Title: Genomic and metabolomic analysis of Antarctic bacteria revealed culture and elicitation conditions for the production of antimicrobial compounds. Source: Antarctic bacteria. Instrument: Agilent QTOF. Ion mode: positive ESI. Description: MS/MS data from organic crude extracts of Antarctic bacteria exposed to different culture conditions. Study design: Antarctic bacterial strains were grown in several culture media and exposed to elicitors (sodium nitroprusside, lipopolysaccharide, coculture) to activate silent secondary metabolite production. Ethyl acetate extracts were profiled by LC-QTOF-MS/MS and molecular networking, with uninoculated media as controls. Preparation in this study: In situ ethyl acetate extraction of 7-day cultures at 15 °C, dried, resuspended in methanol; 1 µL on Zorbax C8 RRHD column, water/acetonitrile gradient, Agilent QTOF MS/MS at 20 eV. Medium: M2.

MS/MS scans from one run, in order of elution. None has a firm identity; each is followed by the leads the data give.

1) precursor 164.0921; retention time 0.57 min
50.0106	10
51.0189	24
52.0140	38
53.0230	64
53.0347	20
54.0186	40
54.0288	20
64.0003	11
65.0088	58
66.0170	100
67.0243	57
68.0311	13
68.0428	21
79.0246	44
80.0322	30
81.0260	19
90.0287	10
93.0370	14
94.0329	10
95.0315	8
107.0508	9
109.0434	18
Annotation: The ion is C7H10N5+. A better scan would help confirm this. Some main peaks are unassigned, so the spectrum may be mixed.

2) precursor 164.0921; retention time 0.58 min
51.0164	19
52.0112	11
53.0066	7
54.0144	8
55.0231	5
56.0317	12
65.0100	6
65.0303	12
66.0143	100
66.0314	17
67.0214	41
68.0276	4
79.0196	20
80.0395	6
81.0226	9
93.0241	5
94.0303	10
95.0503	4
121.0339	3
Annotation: The ion is C7H10N5+. A better scan would help confirm this. Some main peaks are unassigned, so the spectrum may be mixed.

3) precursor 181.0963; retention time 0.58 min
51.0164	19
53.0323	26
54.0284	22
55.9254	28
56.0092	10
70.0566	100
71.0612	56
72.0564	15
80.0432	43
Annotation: The ion is C9H13N2O2+. A better scan would help confirm this. Some main peaks are unassigned, so the spectrum may be mixed.

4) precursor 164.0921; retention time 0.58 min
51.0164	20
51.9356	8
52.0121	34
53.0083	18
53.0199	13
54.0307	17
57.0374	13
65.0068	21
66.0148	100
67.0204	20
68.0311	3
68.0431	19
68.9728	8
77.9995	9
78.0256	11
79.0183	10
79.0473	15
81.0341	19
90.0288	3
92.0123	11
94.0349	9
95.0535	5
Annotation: The ion is C7H10N5+. A better scan would help confirm this. Some main peaks are unassigned, so the spectrum may be mixed.

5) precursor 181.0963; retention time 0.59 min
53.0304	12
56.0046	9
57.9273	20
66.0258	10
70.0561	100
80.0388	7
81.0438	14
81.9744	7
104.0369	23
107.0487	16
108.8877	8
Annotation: Tentative composition C9H13N2O2+. A better scan would help confirm this. Some main peaks are unassigned, so the spectrum may be mixed.

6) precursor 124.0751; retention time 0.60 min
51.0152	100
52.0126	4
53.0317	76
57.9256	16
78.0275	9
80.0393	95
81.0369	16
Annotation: The ion is C7H10NO+. Some main peaks are unassigned, so the spectrum may be mixed.

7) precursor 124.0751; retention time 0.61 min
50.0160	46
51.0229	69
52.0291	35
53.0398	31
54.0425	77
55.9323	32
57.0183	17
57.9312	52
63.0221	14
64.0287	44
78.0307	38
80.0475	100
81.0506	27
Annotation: The ion is C7H10NO+. Some main peaks are unassigned, so the spectrum may be mixed.

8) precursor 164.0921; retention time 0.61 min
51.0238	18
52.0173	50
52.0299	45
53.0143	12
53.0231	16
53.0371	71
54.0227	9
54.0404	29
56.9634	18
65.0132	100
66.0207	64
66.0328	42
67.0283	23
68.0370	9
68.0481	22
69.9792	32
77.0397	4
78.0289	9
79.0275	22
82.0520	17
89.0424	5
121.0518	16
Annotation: C7H10N5+; most likely C7H9N5 as [M+H]+. No structure assigned. (p = 0.79).
Ranked candidates: 6-dimethylaminopurine, CN(C)c1ncnc2nc[nH]c12 as [M+H]+, p=43% | 3,9-dimethyladenine, Cn1cnc2c(N)nc[n+](C)c21 as [M]+, p=7% | none of these, p=50%
Annotated peaks: m/z 121.0518 C5H5N4+ loss of C2H5N | m/z 79.0275 C4H3N2+ loss of C3H7N3 | m/z 68.0481 C4H6N+ loss of C3H4N4 | m/z 67.0283 C3H3N2+ loss of C4H7N3 | m/z 66.0328 C4H4N+ loss of C3H6N4 | m/z 65.0132 C3HN2+ loss of C4H9N3 | m/z 53.0371 C4H5+ | m/z 53.0143 C2HN2+ | m/z 52.0173 C3H2N+ | m/z 51.0238 C4H3+

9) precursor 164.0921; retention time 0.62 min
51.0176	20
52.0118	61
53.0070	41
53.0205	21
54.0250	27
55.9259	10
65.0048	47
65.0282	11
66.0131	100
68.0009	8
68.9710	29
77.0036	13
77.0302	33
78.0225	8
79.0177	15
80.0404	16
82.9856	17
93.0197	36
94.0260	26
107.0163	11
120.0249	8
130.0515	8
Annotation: The ion is C7H10N5+. A better scan would help confirm this. Some main peaks are unassigned, so the spectrum may be mixed.

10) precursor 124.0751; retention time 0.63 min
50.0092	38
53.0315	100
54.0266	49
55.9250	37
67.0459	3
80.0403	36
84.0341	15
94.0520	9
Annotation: Tentative composition C7H10NO+. Some main peaks are unassigned, so the spectrum may be mixed.

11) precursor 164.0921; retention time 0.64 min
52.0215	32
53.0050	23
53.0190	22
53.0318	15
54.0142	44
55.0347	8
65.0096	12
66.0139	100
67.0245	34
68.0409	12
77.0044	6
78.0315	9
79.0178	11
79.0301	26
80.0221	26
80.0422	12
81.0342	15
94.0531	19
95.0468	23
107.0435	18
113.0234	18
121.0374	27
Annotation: The ion is C7H10N5+. A better scan would help confirm this. Some main peaks are unassigned, so the spectrum may be mixed.

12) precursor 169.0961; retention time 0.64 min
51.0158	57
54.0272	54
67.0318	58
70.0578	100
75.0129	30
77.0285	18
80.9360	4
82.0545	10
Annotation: Tentative composition C8H13N2O2+. A better scan would help confirm this. Some main peaks are unassigned, so the spectrum may be mixed.

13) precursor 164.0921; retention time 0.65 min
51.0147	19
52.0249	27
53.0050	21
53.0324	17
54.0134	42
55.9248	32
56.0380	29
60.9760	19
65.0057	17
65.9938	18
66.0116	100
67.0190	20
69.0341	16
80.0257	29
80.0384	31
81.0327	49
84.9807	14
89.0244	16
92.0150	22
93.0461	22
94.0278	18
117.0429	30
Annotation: The ion is C7H10N5+. A better scan would help confirm this. Some main peaks are unassigned, so the spectrum may be mixed.

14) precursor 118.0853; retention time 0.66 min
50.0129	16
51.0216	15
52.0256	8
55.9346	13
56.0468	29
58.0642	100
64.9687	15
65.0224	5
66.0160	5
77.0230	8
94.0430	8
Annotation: The ion is C5H12NO2+. A better scan would help confirm this. (p = 0.97).
Annotated peaks: m/z 58.0642 C3H8N+ loss of C2H4O2 | m/z 51.0216 C4H3+ loss of CH9NO2

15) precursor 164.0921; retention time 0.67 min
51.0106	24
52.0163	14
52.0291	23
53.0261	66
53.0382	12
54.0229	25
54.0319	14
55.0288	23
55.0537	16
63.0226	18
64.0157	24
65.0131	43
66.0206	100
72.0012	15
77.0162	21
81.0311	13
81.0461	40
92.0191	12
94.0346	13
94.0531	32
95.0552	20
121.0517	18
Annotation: C7H10N5+; most likely C7H9N5 as [M+H]+. No structure assigned. (p = 0.87).
Ranked candidates for C7H9N5 [M+H]+: 6-dimethylaminopurine, CN(C)c1ncnc2nc[nH]c12, p=21% | 1-cyclobutyl-1,2-diisocyanoguanidine, [C-]#[N+]N=C(N)N([N+]#[C-])C1CCC1, p=6% | 5-(1H-imidazol-5-ylmethyl)-1H-imidazol-2-amine, Nc1ncc(Cc2cnc[nH]2)[nH]1, p=6% | none of these, p=67%
Annotated peaks: m/z 121.0517 C5H5N4+ loss of C2H5N | m/z 81.0461 C4H5N2+ loss of C3H5N3 | m/z 65.0131 C3HN2+ loss of C4H9N3 | m/z 55.0537 C4H7+ | m/z 55.0288 C2H3N2+ | m/z 53.0382 C4H5+

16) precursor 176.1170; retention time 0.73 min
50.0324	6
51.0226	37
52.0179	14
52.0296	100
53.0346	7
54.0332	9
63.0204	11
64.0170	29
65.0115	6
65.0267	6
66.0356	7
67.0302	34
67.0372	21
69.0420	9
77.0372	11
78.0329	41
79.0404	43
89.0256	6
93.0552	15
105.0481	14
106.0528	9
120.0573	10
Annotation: C10H14N3+; most likely C10H13N3 as [M+H]+. No structure assigned. A better scan would help confirm this. (p = 0.78).
Annotated peaks: m/z 78.0329 C5H4N+ loss of C5H10N2 | m/z 77.0372 C6H5+ loss of C4H9N3 | m/z 67.0302 C3H3N2+ | m/z 64.0170 C4H2N+ | m/z 52.0179 C3H2N+ | m/z 51.0226 C4H3+

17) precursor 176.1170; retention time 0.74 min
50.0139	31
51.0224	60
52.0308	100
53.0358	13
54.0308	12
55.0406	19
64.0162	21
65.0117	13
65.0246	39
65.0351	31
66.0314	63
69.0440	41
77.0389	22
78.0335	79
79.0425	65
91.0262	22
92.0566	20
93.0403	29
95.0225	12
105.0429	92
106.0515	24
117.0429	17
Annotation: C10H14N3+; most likely C10H13N3 as [M+H]+. No structure assigned. A better scan would help confirm this. (p = 0.77).
Annotated peaks: m/z 117.0429 C7H5N2+ loss of C3H9N | m/z 105.0429 C6H5N2+ loss of C4H9N | m/z 78.0335 C5H4N+ loss of C5H10N2 | m/z 77.0389 C6H5+ loss of C4H9N3 | m/z 69.0440 C3H5N2+ | m/z 65.0117 C3HN2+ | m/z 51.0224 C4H3+

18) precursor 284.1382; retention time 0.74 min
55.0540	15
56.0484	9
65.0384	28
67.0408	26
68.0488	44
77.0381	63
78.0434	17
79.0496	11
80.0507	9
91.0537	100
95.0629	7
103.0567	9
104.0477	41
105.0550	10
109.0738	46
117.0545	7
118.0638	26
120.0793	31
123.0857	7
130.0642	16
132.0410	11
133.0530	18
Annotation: C16H18N3O2+; most likely C16H17N3O2 as [M+H]+. No structure assigned. (p = 0.79).
Annotated peaks: m/z 130.0642 C9H8N+ | m/z 120.0793 C8H10N+ | m/z 118.0638 C8H8N+ | m/z 104.0477 C7H6N+ | m/z 91.0537 C7H7+ | m/z 80.0507 C5H6N+ | m/z 77.0381 C6H5+ | m/z 68.0488 C4H6N+ | m/z 65.0384 C5H5+ | m/z 56.0484 C3H6N+ | m/z 55.0540 C4H7+

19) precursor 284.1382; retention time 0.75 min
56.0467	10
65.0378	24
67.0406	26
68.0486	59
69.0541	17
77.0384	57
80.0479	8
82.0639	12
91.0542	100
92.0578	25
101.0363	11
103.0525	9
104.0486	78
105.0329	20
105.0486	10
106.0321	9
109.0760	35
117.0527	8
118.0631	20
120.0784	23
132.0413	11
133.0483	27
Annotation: C16H18N3O2+; most likely C16H17N3O2 as [M+H]+. No structure assigned. (p = 0.79).
Annotated peaks: m/z 118.0631 C8H8N+ | m/z 109.0760 C6H9N2+ | m/z 105.0329 C7H5O+ | m/z 104.0486 C7H6N+ | m/z 103.0525 C8H7+ | m/z 91.0542 C7H7+ | m/z 82.0639 C5H8N+ | m/z 80.0479 C5H6N+ | m/z 77.0384 C6H5+ | m/z 68.0486 C4H6N+ | m/z 65.0378 C5H5+

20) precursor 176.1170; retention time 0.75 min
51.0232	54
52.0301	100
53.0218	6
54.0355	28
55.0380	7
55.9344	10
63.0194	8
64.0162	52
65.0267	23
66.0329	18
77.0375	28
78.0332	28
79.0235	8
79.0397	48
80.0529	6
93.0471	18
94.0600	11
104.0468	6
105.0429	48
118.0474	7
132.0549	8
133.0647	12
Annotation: C10H14N3+; most likely C10H13N3 as [M+H]+. No structure assigned. A better scan would help confirm this. (p = 0.78).
Annotated peaks: m/z 132.0549 C7H6N3+ loss of C3H8 | m/z 105.0429 C6H5N2+ loss of C4H9N | m/z 78.0332 C5H4N+ loss of C5H10N2 | m/z 77.0375 C6H5+ loss of C4H9N3 | m/z 66.0329 C4H4N+ | m/z 51.0232 C4H3+

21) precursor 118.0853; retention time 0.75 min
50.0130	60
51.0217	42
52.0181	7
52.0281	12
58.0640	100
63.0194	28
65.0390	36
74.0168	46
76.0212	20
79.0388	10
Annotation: The ion is C5H12NO2+. A better scan would help confirm this. (p = 0.93).
Annotated peaks: m/z 65.0390 C5H5+ loss of 2 H2O + NH3 | m/z 58.0640 C3H8N+ loss of C2H4O2 | m/z 51.0217 C4H3+ loss of CH9NO2

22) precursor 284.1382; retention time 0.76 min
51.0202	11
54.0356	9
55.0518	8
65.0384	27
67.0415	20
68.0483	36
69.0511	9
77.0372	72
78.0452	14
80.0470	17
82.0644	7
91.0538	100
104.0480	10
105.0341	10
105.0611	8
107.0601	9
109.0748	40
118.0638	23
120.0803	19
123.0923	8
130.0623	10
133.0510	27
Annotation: C16H18N3O2+; most likely C16H17N3O2 as [M+H]+. No structure assigned. (p = 0.79).
Annotated peaks: m/z 130.0623 C4H8N3O2+ | m/z 123.0923 C7H11N2+ | m/z 120.0803 C8H10N+ | m/z 118.0638 C8H8N+ | m/z 109.0748 C6H9N2+ | m/z 107.0601 C6H7N2+ | m/z 105.0341 C7H5O+ | m/z 104.0480 C7H6N+ | m/z 91.0538 C7H7+ | m/z 82.0644 C5H8N+ | m/z 77.0372 C6H5+ | m/z 68.0483 C4H6N+ | m/z 65.0384 C5H5+
